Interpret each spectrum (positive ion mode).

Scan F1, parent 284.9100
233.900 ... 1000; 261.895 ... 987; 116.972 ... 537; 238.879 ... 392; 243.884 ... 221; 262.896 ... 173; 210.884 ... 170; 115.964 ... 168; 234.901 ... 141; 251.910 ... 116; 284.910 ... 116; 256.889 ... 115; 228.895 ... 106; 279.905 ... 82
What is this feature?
Reads as inorganic or metal-containing ion. (p = 0.80). Elutes at 6.0 min.

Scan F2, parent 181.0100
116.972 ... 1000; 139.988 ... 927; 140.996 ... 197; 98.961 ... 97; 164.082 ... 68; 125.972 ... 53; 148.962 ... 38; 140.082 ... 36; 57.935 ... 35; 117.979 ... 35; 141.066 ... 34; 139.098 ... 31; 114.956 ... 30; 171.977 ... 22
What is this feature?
Reads as inorganic or metal-containing ion. This scan alone may not settle the call. (p = 0.76). Elutes at 6.0 min.

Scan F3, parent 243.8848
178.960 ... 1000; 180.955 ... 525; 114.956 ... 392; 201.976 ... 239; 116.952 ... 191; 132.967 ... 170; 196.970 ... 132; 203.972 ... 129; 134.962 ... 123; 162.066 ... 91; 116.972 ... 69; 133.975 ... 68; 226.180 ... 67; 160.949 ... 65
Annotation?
Reads as inorganic or metal-containing ion. (p = 0.80). Elutes at 6.0 min.

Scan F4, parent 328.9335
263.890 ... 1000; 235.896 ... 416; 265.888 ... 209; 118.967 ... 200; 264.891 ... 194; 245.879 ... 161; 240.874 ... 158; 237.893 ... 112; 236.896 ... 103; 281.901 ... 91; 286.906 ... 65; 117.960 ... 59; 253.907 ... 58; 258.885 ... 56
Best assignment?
Reads as inorganic or metal-containing ion. (p = 0.80). Elutes at 6.1 min.

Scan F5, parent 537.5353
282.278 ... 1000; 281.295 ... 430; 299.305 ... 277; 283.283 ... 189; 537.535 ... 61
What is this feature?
[M+H]+ of C34H68N2O2; a weak lead is N-[2-(hexadecanoylamino)ethyl]hexadecanamide, CCCCCCCCCCCCCCCC(=O)NCCNC(=O)CCCCCCCCCCCCCCC or something close to it. Likely class: Fatty Acyls. (p = 0.68). Elutes at 6.1 min.
Structure candidates for C34H68N2O2 [M+H]+, most likely first: N-[2-(hexadecanoylamino)ethyl]hexadecanamide, CCCCCCCCCCCCCCCC(=O)NCCNC(=O)CCCCCCCCCCCCCCC: 0.68; not listed: 0.32
Peaks: m/z 281.295 C18H37N2+; m/z 282.278 C18H36NO+; m/z 299.305 C18H39N2O+; m/z 537.535 precursor

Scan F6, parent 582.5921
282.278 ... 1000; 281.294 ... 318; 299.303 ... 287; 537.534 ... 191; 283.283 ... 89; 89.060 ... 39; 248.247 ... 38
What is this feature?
Ion formula probably C36H76N3O2+. (p = 0.58). Elutes at 6.1 min.
Structure candidates for C36H72N2O2 [M+NH4]+, most likely first: N-[2-(hexadecanoylamino)ethyl]octadecanamide, CCCCCCCCCCCCCCCCCC(=O)NCCNC(=O)CCCCCCCCCCCCCCC: 0.16; not listed: 0.84
Peaks: m/z 281.294 C18H37N2+; m/z 282.278 C18H36NO+; m/z 537.534 C34H69N2O2+ (C2H7N lost)

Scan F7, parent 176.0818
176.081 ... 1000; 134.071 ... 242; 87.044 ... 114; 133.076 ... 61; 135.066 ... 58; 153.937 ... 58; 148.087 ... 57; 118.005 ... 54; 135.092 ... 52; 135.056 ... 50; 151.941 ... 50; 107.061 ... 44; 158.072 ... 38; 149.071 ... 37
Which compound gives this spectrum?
Ion formula probably C9H10N3O+. (p = 0.68). Elutes at 6.1 min.
Peaks: m/z 107.061 C6H7N2+ (C3H3NO lost); m/z 133.076 C8H9N2+ (HNCO lost); m/z 134.071 C7H8N3+ (C2H2O lost); m/z 135.056 C7H7N2O+ (C2H3N lost); m/z 148.087 C8H10N3+ (CO lost); m/z 149.071 C8H9N2O+ (HCN lost); m/z 158.072 C9H8N3+ (H2O lost); m/z 176.081 precursor

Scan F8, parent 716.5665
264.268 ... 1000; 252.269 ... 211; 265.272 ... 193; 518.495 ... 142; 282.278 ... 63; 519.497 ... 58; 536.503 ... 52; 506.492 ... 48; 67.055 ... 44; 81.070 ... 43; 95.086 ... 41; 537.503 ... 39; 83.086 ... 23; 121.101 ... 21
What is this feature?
Probably HexCer 34:1;O3, C40H77NO9, as [M+H]+. (p = 0.73). Elutes at 6.1 min.
Peaks: m/z 67.055 C5H7+; m/z 81.070 C6H9+; m/z 95.086 C7H11+; m/z 252.269 C17H34N+; m/z 264.268 C18H34N+; m/z 282.278 C18H36NO+; m/z 506.492 C33H64NO2+; m/z 518.495 C34H64NO2+; m/z 536.503 C34H66NO3+

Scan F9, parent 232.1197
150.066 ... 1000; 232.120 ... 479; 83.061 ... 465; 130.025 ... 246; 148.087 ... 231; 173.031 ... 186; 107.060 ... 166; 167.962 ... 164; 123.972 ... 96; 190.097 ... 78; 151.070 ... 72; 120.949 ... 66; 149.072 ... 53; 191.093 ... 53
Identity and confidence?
Ion C11H14N5O+, likely [M+H]+ of C11H13N5O; structure open. (p = 0.84). Elutes at 6.1 min.
Peaks: m/z 83.061 C4H7N2+; m/z 107.060 C6H7N2+; m/z 148.087 C8H10N3+ (C3H4N2O lost); m/z 149.072 C8H9N2O+ (C3H5N3 lost); m/z 150.066 C7H8N3O+ (C4H6N2 lost); m/z 190.097 C10H12N3O+ (CH2N2 lost); m/z 191.093 C9H11N4O+ (C2H3N lost); m/z 232.120 precursor

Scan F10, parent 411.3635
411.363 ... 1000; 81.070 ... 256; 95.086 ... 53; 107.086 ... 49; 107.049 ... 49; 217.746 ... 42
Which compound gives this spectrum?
Ion C29H47O+, likely [M+H]+ of C29H46O; structure open. Likely class: Steroids and steroid derivatives. This scan alone may not settle the call. (p = 0.71). Elutes at 6.1 min.
Structure candidates, most likely first: Stigmasta-3,5-dien-7-one, CCC(CCC(C)C1CCC2C3C(=O)C=C4C=CCCC4(C)C3CCC12C)C(C)C as [M+H]+: 0.26; CCC(CCC(C)C1CCC2C3C(=O)C=C4CC(O)CCC4(C)C3CCC12C)C(C)C as [M+H-H2O]+: 0.04; Stigmasta-4,6-dien-3-one, CCC(CCC(C)C1CCC2C3C=CC4=CC(=O)CCC4(C)C3CCC12C)C(C)C as [M+H]+: 0.03; not listed: 0.67
Peaks: m/z 81.070 C6H9+; m/z 95.086 C7H11+; m/z 107.049 C7H7O+; m/z 107.086 C8H11+; m/z 411.363 precursor

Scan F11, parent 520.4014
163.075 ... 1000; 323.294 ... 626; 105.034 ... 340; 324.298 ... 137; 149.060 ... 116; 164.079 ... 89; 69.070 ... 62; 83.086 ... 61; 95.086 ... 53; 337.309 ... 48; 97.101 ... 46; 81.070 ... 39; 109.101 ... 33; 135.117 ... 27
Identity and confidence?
Ion C31H54NO5+, likely [M+NH4]+ of C31H50O5; structure open. (p = 0.75). Elutes at 6.1 min.
Structure candidates for C31H50O5 [M+NH4]+, most likely first: CCCCCCCCC=CCCCCCCCC(=O)OCC(C)OCC(C)OC(=O)c1ccccc1 (in silico): 0.09; CCCCCCCCC=CCCCCCCCC(=O)OC(C)COC(C)COC(=O)c1ccccc1 (in silico): 0.06; not listed: 0.85
Peaks: m/z 69.070 C5H9+; m/z 83.086 C6H11+; m/z 95.086 C7H11+; m/z 97.101 C7H13+; m/z 105.034 C7H5O+; m/z 149.060 C9H9O2+; m/z 163.075 C10H11O2+; m/z 323.294 C21H39O2+; m/z 337.309 C22H41O2+

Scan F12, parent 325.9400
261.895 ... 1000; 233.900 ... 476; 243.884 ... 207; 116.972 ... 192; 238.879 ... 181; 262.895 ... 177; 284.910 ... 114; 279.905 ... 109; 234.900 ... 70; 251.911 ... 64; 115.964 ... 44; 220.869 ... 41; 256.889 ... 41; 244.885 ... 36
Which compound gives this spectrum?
Reads as inorganic or metal-containing ion. (p = 0.80). Elutes at 6.1 min.

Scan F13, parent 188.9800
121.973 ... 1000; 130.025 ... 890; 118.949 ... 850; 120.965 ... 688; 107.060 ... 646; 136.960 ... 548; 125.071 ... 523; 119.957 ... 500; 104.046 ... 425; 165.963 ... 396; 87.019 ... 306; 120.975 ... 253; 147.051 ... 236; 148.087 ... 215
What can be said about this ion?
Reads as inorganic or metal-containing ion. (p = 0.80). Elutes at 6.1 min.

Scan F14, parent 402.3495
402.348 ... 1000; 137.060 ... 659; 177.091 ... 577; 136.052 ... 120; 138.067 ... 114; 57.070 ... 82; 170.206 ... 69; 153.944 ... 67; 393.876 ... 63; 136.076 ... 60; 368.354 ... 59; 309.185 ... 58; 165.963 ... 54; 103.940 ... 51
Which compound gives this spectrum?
Formula candidates: C23H49NO2P+ (67% of fragment height). By mass alone: 57.070 C4H9+. Elutes at 6.2 min.

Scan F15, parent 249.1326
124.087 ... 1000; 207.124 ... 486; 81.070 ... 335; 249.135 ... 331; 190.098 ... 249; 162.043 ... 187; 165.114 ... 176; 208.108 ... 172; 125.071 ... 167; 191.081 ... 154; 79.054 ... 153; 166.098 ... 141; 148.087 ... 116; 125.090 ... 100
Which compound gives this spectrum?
By mass alone: 81.070 C6H9+, 79.054 C6H7+. Elutes at 6.2 min.

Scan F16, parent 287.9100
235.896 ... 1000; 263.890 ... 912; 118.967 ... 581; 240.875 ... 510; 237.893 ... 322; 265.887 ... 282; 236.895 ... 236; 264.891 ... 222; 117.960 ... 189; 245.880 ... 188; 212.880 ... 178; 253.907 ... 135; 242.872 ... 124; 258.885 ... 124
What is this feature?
Reads as inorganic or metal-containing ion. (p = 0.80). Elutes at 6.2 min.

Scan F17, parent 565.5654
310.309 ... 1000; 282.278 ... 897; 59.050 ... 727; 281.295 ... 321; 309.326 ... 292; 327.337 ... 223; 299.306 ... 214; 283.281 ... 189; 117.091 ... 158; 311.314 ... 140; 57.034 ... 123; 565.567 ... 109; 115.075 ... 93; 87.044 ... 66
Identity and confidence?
Likely N-[2-(hexadecanoylamino)ethyl]octadecanamide, CCCCCCCCCCCCCCCCCC(=O)NCCNC(=O)CCCCCCCCCCCCCCC or a close isomer (C36H72N2O2, [M+H]+). Likely class: Fatty Acyls. (p = 0.78). Elutes at 6.2 min.
Structure candidates for C36H72N2O2 [M+H]+, most likely first: N-[2-(hexadecanoylamino)ethyl]octadecanamide, CCCCCCCCCCCCCCCCCC(=O)NCCNC(=O)CCCCCCCCCCCCCCC: 0.78; not listed: 0.22
Peaks: m/z 57.034 C3H5O+; m/z 59.050 C3H7O+; m/z 87.044 C4H7O2+; m/z 115.075 C6H11O2+; m/z 117.091 C6H13O2+; m/z 281.295 C18H37N2+; m/z 282.278 C18H36NO+; m/z 299.306 C18H39N2O+; m/z 309.326 C20H41N2+; m/z 310.309 C20H40NO+; m/z 327.337 C20H43N2O+; m/z 565.567 precursor

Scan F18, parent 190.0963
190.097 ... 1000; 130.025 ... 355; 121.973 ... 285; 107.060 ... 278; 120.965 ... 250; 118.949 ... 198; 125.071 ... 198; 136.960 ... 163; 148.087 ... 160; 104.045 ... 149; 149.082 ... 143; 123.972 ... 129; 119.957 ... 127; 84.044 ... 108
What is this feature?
Ion C10H12N3O+, likely [M+H]+ of C10H11N3O; structure open. Elutes at 6.2 min.

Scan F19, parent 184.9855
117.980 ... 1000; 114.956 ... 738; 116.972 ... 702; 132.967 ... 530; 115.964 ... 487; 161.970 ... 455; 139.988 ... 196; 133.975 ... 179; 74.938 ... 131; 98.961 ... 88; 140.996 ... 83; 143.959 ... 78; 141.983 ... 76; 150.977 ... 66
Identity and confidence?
Reads as inorganic or metal-containing ion. (p = 0.80). Elutes at 6.3 min.

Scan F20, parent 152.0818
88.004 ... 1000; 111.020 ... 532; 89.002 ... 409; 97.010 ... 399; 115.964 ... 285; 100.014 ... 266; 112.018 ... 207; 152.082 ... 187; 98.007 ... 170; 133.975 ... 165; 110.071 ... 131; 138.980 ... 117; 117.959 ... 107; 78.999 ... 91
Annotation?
Ion formula probably C7H10N3O+. The call may need more than this one scan. Much of the strong signal is not assigned to this ion. Elutes at 6.3 min.

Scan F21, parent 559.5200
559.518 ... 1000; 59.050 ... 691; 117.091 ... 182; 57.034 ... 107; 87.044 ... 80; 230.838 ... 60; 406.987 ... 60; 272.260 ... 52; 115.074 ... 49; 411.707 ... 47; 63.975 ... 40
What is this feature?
Ion formula probably C36H67N2O2+. This scan alone may not settle the call. (p = 0.57). Elutes at 6.3 min.
Peaks: m/z 57.034 C3H5O+; m/z 59.050 C3H7O+; m/z 87.044 C4H7O2+; m/z 115.074 C6H11O2+; m/z 117.091 C6H13O2+; m/z 272.260 C16H34NO2+; m/z 559.518 precursor

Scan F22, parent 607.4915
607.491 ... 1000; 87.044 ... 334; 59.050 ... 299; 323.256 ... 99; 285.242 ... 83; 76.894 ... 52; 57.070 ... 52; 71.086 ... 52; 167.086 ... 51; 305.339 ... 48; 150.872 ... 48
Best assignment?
Ion formula probably C37H67O6+. Elutes at 6.3 min.
Peaks: m/z 57.070 C4H9+; m/z 59.050 C3H7O+; m/z 71.086 C5H11+; m/z 87.044 C4H7O2+; m/z 167.086 C13H11+; m/z 285.242 C17H33O3+; m/z 607.491 precursor

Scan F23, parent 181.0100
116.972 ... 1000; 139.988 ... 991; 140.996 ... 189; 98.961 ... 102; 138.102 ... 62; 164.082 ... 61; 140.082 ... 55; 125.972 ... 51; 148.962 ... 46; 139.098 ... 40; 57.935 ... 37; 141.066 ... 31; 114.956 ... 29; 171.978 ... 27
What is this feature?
Unassigned. Elutes at 6.4 min.

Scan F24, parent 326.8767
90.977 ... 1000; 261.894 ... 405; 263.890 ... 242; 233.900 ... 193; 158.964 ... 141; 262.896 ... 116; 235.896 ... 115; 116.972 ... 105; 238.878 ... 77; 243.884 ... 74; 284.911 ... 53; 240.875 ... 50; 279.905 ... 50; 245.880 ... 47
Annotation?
Reads as inorganic or metal-containing ion. (p = 0.80). Elutes at 6.4 min.

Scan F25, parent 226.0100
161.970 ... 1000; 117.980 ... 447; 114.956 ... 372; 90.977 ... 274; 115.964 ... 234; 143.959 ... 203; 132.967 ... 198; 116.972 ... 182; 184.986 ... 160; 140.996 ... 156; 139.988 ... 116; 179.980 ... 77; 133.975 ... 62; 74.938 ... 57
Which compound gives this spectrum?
Reads as inorganic or metal-containing ion. (p = 0.80). Elutes at 6.4 min.

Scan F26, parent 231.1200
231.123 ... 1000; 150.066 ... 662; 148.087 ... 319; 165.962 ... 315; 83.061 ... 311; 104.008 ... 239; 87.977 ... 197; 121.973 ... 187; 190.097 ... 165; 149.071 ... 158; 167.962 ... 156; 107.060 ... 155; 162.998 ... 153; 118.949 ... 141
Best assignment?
By mass alone: 107.060 C6H7N2+, 83.061 C4H7N2+. Elutes at 6.4 min.

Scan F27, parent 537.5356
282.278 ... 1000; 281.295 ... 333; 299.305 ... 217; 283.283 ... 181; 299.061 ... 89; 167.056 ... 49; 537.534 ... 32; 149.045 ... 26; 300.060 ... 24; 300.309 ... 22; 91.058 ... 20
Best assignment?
[M+H]+ of C34H68N2O2; a weak lead is N-[2-(hexadecanoylamino)ethyl]hexadecanamide, CCCCCCCCCCCCCCCC(=O)NCCNC(=O)CCCCCCCCCCCCCCC or something close to it. Likely class: Fatty Acyls. This scan alone may not settle the call. (p = 0.62). Elutes at 6.4 min.
Structure candidates for C34H68N2O2 [M+H]+, most likely first: N-[2-(hexadecanoylamino)ethyl]hexadecanamide, CCCCCCCCCCCCCCCC(=O)NCCNC(=O)CCCCCCCCCCCCCCC: 0.62; not listed: 0.38
Peaks: m/z 281.295 C18H37N2+; m/z 282.278 C18H36NO+; m/z 299.305 C18H39N2O+; m/z 537.534 precursor

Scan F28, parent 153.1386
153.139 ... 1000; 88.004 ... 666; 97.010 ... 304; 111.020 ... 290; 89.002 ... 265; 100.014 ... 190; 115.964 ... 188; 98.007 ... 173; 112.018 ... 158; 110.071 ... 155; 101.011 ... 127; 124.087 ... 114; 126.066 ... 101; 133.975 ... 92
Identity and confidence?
Ion formula probably C9H17N2+. This scan alone may not settle the call. Much of the strong signal is not assigned to this ion. Elutes at 6.4 min.

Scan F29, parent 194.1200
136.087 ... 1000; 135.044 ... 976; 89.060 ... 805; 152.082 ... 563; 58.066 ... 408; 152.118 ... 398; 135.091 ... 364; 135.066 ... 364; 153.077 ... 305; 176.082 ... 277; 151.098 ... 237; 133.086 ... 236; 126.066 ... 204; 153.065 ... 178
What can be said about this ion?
By mass alone: 89.060 C4H9O2+, 58.066 C3H8N+. Elutes at 6.4 min.

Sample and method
Source: Homo sapiens
Instrument: Q Exactive
Study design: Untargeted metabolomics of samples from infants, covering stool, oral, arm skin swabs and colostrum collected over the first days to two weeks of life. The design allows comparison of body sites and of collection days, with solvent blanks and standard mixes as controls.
Time: day 14
Extract: ethanol-water (9:1)
Method: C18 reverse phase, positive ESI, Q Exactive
Material: feces
Tags: SEED, untargeted metabolomics, fecal
